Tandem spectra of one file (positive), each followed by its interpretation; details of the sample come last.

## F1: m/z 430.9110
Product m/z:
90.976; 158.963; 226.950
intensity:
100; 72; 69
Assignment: Reads as salt cluster ion (C6H6O12Na7+). (p = 0.84). RT 11.6 min.

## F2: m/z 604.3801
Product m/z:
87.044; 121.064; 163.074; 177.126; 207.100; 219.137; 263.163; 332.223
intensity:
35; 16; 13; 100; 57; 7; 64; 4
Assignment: [M+NH4]+ of C34H50O8, probably Cc1cc(CCC(=O)OCCOCCOCCOC(=O)CCc2cc(C)c(O)c(C(C)(C)C)c2)cc(C(C)(C)C)c1O. Likely class: Benzene and substituted derivatives. (p = 0.85). RT 11.8 min.
Chance of each structure for C34H50O8 [M+NH4]+: Cc1cc(CCC(=O)OCCOCCOCCOC(=O)CCc2cc(C)c(O)c(C(C)(C)C)c2)cc(C(C)(C)C)c1O: 0.85; none of these: 0.15
Fragment ions: 87.044 C4H7O2+; 121.064 C8H9O+; 163.074 C10H11O2+; 177.126 C12H17O+ from *Cc1cc(C)c(O)c(C(C)(C)C)c1; 207.100 C12H15O3+; 219.137 C14H19O2+ from *C(=O)CCc1cc(C)c(O)c(C(C)(C)C)c1; 263.163 C16H23O3+ from *CCOC(=O)CCc1cc(C)c(O)c(C(C)(C)C)c1

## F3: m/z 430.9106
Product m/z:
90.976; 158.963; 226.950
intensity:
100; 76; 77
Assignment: Reads as salt cluster ion (C6H6O12Na7+). (p = 0.84). RT 11.7 min.

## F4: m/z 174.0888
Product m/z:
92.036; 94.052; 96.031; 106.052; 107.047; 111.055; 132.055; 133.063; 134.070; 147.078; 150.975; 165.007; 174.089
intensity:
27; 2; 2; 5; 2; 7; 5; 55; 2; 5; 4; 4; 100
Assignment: By mass alone: 132.055 C7H6N3+. Formula: undetermined. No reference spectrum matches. RT 11.6 min.

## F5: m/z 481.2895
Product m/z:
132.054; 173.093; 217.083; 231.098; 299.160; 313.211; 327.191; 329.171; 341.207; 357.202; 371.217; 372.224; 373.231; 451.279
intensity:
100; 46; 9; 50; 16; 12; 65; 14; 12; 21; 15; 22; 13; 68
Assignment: Losses from the precursor: CH2O to 451.279. Ranked ion formulas (unconfirmed): C28H42NaO5+ 0.13. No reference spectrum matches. RT 11.5 min.

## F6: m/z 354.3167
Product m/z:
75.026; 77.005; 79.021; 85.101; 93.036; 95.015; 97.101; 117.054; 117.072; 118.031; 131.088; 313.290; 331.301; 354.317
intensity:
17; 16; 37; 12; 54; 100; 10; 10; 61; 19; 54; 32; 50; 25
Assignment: By mass alone: 117.054 C5H9O3+, 97.101 C7H13+, 85.101 C6H13+. Formula: undetermined. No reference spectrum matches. RT 11.5 min.

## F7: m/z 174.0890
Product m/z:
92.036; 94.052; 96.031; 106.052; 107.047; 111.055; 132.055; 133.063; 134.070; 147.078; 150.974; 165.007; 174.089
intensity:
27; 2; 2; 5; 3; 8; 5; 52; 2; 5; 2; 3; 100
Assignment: By mass alone: 132.055 C7H6N3+. Formula: undetermined. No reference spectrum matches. RT 11.2 min.

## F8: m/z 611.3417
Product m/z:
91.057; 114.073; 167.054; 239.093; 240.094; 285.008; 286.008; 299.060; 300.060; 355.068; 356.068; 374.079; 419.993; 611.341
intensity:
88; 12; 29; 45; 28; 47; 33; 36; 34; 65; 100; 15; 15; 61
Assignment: Formula: undetermined. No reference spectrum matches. RT 11.8 min.

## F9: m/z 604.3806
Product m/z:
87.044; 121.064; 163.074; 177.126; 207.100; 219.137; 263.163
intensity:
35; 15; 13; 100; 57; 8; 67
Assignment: [M+NH4]+ of C34H50O8, probably Cc1cc(CCC(=O)OCCOCCOCCOC(=O)CCc2cc(C)c(O)c(C(C)(C)C)c2)cc(C(C)(C)C)c1O. Likely class: Benzene and substituted derivatives. (p = 0.85). RT 11.5 min.
Chance of each structure for C34H50O8 [M+NH4]+: Cc1cc(CCC(=O)OCCOCCOCCOC(=O)CCc2cc(C)c(O)c(C(C)(C)C)c2)cc(C(C)(C)C)c1O: 0.85; none of these: 0.15
Fragment ions: 87.044 C4H7O2+; 121.064 C8H9O+; 163.074 C10H11O2+; 177.126 C12H17O+ from *Cc1cc(C)c(O)c(C(C)(C)C)c1; 207.100 C12H15O3+; 219.137 C14H19O2+ from *C(=O)CCc1cc(C)c(O)c(C(C)(C)C)c1; 263.163 C16H23O3+ from *CCOC(=O)CCc1cc(C)c(O)c(C(C)(C)C)c1

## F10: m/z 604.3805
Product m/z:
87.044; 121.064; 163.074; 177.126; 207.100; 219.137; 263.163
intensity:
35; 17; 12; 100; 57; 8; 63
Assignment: [M+NH4]+ of C34H50O8, probably Cc1cc(CCC(=O)OCCOCCOCCOC(=O)CCc2cc(C)c(O)c(C(C)(C)C)c2)cc(C(C)(C)C)c1O. Likely class: Benzene and substituted derivatives. (p = 0.85). RT 11.2 min.
Chance of each structure for C34H50O8 [M+NH4]+: Cc1cc(CCC(=O)OCCOCCOCCOC(=O)CCc2cc(C)c(O)c(C(C)(C)C)c2)cc(C(C)(C)C)c1O: 0.85; none of these: 0.15
Fragment ions: 87.044 C4H7O2+; 121.064 C8H9O+; 163.074 C10H11O2+; 177.126 C12H17O+ from *Cc1cc(C)c(O)c(C(C)(C)C)c1; 207.100 C12H15O3+; 219.137 C14H19O2+ from *C(=O)CCc1cc(C)c(O)c(C(C)(C)C)c1; 263.163 C16H23O3+ from *CCOC(=O)CCc1cc(C)c(O)c(C(C)(C)C)c1

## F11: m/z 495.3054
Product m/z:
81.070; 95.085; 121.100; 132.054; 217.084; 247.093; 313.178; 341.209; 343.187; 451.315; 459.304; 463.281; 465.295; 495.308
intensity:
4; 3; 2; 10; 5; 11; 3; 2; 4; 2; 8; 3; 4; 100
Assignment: Losses from the precursor: CH2O to 465.295, CO2 to 451.315. By mass alone: 121.100 C9H13+, 95.085 C7H11+, 81.070 C6H9+. Formula: undetermined. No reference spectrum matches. RT 11.3 min.

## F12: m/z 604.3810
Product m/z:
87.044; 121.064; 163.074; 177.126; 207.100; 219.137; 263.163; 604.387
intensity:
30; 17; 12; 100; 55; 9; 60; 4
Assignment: [M+NH4]+ of C34H50O8, probably Cc1cc(CCC(=O)OCCOCCOCCOC(=O)CCc2cc(C)c(O)c(C(C)(C)C)c2)cc(C(C)(C)C)c1O. (p = 0.85). RT 11.4 min.
Chance of each structure for C34H50O8 [M+NH4]+: Cc1cc(CCC(=O)OCCOCCOCCOC(=O)CCc2cc(C)c(O)c(C(C)(C)C)c2)cc(C(C)(C)C)c1O: 0.85; none of these: 0.15
Fragment ions: 87.044 C4H7O2+; 121.064 C8H9O+; 163.074 C10H11O2+; 177.126 C12H17O+ from *Cc1cc(C)c(O)c(C(C)(C)C)c1; 207.100 C12H15O3+; 219.137 C14H19O2+ from *C(=O)CCc1cc(C)c(O)c(C(C)(C)C)c1; 263.163 C16H23O3+ from *CCOC(=O)CCc1cc(C)c(O)c(C(C)(C)C)c1; 604.387 precursor

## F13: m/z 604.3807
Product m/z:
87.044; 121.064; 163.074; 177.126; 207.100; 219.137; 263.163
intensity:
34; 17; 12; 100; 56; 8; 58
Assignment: [M+NH4]+ of C34H50O8, probably Cc1cc(CCC(=O)OCCOCCOCCOC(=O)CCc2cc(C)c(O)c(C(C)(C)C)c2)cc(C(C)(C)C)c1O. Likely class: Benzene and substituted derivatives. (p = 0.85). RT 11.6 min.
Chance of each structure for C34H50O8 [M+NH4]+: Cc1cc(CCC(=O)OCCOCCOCCOC(=O)CCc2cc(C)c(O)c(C(C)(C)C)c2)cc(C(C)(C)C)c1O: 0.85; none of these: 0.15
Fragment ions: 87.044 C4H7O2+; 121.064 C8H9O+; 163.074 C10H11O2+; 177.126 C12H17O+ from *Cc1cc(C)c(O)c(C(C)(C)C)c1; 207.100 C12H15O3+; 219.137 C14H19O2+ from *C(=O)CCc1cc(C)c(O)c(C(C)(C)C)c1; 263.163 C16H23O3+ from *CCOC(=O)CCc1cc(C)c(O)c(C(C)(C)C)c1

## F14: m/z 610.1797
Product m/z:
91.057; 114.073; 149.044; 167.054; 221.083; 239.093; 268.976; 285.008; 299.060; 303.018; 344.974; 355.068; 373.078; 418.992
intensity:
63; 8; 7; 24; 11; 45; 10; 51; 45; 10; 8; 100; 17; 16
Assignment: Likely siloxane background ion. (p = 0.95). RT 11.8 min.

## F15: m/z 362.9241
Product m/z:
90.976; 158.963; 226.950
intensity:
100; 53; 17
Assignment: Likely inorganic or metal-containing ion. (p = 0.80). RT 11.6 min.

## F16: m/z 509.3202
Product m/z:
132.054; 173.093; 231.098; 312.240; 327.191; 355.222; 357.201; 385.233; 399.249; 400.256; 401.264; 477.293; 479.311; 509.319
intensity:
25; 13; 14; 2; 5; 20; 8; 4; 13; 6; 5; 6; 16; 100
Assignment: Ion formula probably C30H46NaO5+. (p = 0.51). RT 11.9 min.
Fragment ions: 173.093 C10H14NaO+; 231.098 C12H16NaO3+; 327.191 C19H28NaO3+ (C11H18O2 lost); 355.222 C21H32NaO3+ (C9H14O2 lost); 357.201 C20H30NaO4+ (C10H16O lost); 385.233 C22H34NaO4+ (C8H12O lost); 399.249 C23H36NaO4+ (C7H10O lost); 400.256 C23H37NaO4+•; 401.264 C23H38NaO4+ (C7H8O lost); 477.293 C29H42NaO4+ (CH4O lost); 479.311 C29H44NaO4+ (CH2O lost); 509.319 precursor

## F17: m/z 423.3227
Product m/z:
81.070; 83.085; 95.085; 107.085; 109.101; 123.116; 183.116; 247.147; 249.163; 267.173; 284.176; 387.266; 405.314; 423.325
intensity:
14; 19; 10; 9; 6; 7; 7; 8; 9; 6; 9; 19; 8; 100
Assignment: Ion formula probably C29H43O2+. (p = 0.84). RT 11.7 min.
Fragment ions: 81.070 C6H9+; 83.085 C6H11+; 95.085 C7H11+; 107.085 C8H11+; 109.101 C8H13+; 123.116 C9H15+; 183.116 C14H15+; 249.163 C19H21+ (C10H22O2 lost); 267.173 C19H23O+ (C10H20O lost); 284.176 C19H24O2+•; 423.325 precursor

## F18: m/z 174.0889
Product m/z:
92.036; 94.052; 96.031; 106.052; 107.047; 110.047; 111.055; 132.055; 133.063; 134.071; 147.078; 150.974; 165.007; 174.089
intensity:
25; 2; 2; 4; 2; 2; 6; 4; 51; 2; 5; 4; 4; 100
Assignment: By mass alone: 132.055 C7H6N3+. Formula: undetermined. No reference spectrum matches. RT 11.5 min.

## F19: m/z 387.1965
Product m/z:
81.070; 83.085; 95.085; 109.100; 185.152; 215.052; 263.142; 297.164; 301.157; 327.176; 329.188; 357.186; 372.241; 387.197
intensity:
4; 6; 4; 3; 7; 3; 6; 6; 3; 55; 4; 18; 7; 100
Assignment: Ion formula probably C17H32NaO8+. (p = 0.70). RT 11.5 min.
Fragment ions: 81.070 C6H9+; 83.085 C6H11+; 95.085 C7H11+; 109.100 C8H13+; 185.152 C11H21O2+; 215.052 C7H12NaO6+ (C10H20O2 lost); 327.176 C15H28NaO6+ (C2H4O2 lost); 357.186 C16H30NaO7+ (CH2O lost); 387.197 precursor

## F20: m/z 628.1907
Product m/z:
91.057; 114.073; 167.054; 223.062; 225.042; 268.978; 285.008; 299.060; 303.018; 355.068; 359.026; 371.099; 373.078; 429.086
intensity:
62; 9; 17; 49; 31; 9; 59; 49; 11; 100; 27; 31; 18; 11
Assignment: Likely siloxane background ion. (p = 0.95). RT 11.5 min.

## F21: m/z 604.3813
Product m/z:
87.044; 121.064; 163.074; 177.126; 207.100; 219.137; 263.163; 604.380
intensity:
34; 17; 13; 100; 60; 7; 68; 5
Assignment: [M+NH4]+ of C34H50O8, probably Cc1cc(CCC(=O)OCCOCCOCCOC(=O)CCc2cc(C)c(O)c(C(C)(C)C)c2)cc(C(C)(C)C)c1O. Likely class: Benzene and substituted derivatives. (p = 0.85). RT 11.3 min.
Chance of each structure for C34H50O8 [M+NH4]+: Cc1cc(CCC(=O)OCCOCCOCCOC(=O)CCc2cc(C)c(O)c(C(C)(C)C)c2)cc(C(C)(C)C)c1O: 0.85; none of these: 0.15
Fragment ions: 87.044 C4H7O2+; 121.064 C8H9O+; 163.074 C10H11O2+; 177.126 C12H17O+ from *Cc1cc(C)c(O)c(C(C)(C)C)c1; 207.100 C12H15O3+; 219.137 C14H19O2+ from *C(=O)CCc1cc(C)c(O)c(C(C)(C)C)c1; 263.163 C16H23O3+ from *CCOC(=O)CCc1cc(C)c(O)c(C(C)(C)C)c1; 604.380 precursor

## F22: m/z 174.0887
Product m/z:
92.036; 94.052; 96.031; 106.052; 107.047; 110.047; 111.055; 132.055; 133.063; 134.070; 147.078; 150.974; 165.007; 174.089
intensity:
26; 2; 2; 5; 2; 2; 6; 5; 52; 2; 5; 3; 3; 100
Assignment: By mass alone: 132.055 C7H6N3+. Formula: undetermined. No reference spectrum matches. RT 11.7 min.

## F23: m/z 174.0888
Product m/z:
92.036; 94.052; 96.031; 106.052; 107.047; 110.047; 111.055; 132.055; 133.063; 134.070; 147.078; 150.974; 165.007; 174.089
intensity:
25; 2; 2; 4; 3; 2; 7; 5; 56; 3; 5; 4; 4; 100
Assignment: By mass alone: 132.055 C7H6N3+. Formula: undetermined. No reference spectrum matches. RT 11.8 min.

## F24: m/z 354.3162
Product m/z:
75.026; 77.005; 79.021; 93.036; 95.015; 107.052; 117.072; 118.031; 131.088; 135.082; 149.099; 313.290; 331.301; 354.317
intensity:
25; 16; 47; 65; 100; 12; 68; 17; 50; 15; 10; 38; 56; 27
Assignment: Formula: undetermined. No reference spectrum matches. RT 11.7 min.

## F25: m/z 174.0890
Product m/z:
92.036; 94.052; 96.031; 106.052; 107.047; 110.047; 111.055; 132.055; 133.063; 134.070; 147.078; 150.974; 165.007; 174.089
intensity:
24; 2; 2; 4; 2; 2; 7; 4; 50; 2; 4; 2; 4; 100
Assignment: By mass alone: 132.055 C7H6N3+. Formula: undetermined. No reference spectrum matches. RT 11.3 min.

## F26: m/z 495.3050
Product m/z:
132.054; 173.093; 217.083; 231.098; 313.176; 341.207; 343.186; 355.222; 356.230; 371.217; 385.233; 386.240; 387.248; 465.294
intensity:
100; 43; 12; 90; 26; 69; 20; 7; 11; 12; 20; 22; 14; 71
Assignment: Losses from the precursor: CH2O to 465.294. Ranked ion formulas (unconfirmed): C29H44NaO5+ 0.11. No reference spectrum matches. RT 11.6 min.

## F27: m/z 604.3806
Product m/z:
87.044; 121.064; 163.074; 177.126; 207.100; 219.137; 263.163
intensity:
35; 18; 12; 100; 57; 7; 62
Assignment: [M+NH4]+ of C34H50O8, probably Cc1cc(CCC(=O)OCCOCCOCCOC(=O)CCc2cc(C)c(O)c(C(C)(C)C)c2)cc(C(C)(C)C)c1O. Likely class: Benzene and substituted derivatives. (p = 0.85). RT 11.7 min.
Chance of each structure for C34H50O8 [M+NH4]+: Cc1cc(CCC(=O)OCCOCCOCCOC(=O)CCc2cc(C)c(O)c(C(C)(C)C)c2)cc(C(C)(C)C)c1O: 0.85; none of these: 0.15
Fragment ions: 87.044 C4H7O2+; 121.064 C8H9O+; 163.074 C10H11O2+; 177.126 C12H17O+ from *Cc1cc(C)c(O)c(C(C)(C)C)c1; 207.100 C12H15O3+; 219.137 C14H19O2+ from *C(=O)CCc1cc(C)c(O)c(C(C)(C)C)c1; 263.163 C16H23O3+ from *CCOC(=O)CCc1cc(C)c(O)c(C(C)(C)C)c1

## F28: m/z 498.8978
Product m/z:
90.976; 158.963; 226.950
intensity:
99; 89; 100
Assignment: Reads as salt cluster ion (C7H3O10F6Na6+). (p = 0.96). RT 11.8 min.

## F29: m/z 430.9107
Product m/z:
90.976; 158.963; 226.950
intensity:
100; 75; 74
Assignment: Reads as salt cluster ion (C6H6O12Na7+). (p = 0.84). RT 11.9 min.

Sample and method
Source given for the study: environmental samples
Mass spectrometer: Q Exactive
Preparation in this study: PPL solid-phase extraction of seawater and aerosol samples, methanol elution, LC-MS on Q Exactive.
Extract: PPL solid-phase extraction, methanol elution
Time: bloom 3
Material: seawater dissolved organic matter
Dataset: IIN - MART2018 Sea Spray Aerosol
Keywords: Aerosol, DOM, Sea Spray Aerosol, Non-targted metabolomics
MassIVE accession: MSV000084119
